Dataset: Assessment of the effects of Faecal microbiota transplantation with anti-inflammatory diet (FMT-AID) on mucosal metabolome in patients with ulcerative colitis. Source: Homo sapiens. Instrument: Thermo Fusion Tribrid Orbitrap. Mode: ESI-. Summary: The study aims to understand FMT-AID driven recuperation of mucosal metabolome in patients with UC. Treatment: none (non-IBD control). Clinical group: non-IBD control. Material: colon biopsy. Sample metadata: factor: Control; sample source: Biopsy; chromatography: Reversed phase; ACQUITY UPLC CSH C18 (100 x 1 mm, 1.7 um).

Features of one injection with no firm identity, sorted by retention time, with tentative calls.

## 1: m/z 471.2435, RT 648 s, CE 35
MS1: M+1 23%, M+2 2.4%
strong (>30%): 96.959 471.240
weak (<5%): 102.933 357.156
Likely formula C24H40O7S ([M-H]-, ion C24H39O7S-). Likely class: Steroids and steroid derivatives. (p = 0.70).
Chance of each structure for C24H40O7S [M-H]-: Ursodeoxycholic acid 3-sulfate, CC(CCC(=O)O)C1CCC2C3C(O)CC4CC(OS(=O)(=O)O)CCC4(C)C3CCC12C (0.08); CC(CCC(=O)O)C1CCC2C3CCC4CC(O)(OS(=O)(=O)O)CCC4(C)C3CCC12C (0.06); CC(CCCOS(=O)(=O)O)C1CCCC2C1C(O)CC1C2C(O)CC2CC(=O)CCC21C (0.05); Chenodeoxycholic acid sulfate, CC(CCC(=O)O)C1CCC2C3C(OS(=O)(=O)O)CC4CC(O)CCC4(C)C3CCC12C (0.04); 3-Ketopetromyzonol sulfate, CC(CCCOS(=O)(=O)O)C1CCC2C3C(O)CC4CC(=O)CCC4(C)C3CC(O)C12C (0.04); not listed (0.73)
Fragment ions: m/z 471.240 precursor; m/z 96.959 HO4S-

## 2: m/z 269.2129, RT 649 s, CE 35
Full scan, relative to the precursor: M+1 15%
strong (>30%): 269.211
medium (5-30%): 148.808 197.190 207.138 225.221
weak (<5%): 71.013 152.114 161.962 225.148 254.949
Best ion formula, uncertain: C16H29O3-. (p = 0.87).
Fragment ions: m/z 269.211 precursor; m/z 225.221 C15H29O- (loss of CO2); m/z 225.148 C13H21O3- (loss of C3H8); m/z 207.138 C13H19O2- (loss of C3H10O); m/z 197.190 C13H25O- (loss of C3H4O2); m/z 71.013 C3H3O2- (loss of C13H26O)

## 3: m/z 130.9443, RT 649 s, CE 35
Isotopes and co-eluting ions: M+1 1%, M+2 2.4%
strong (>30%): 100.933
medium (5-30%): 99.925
Reads as inorganic or metal-containing ion. (p = 0.80)
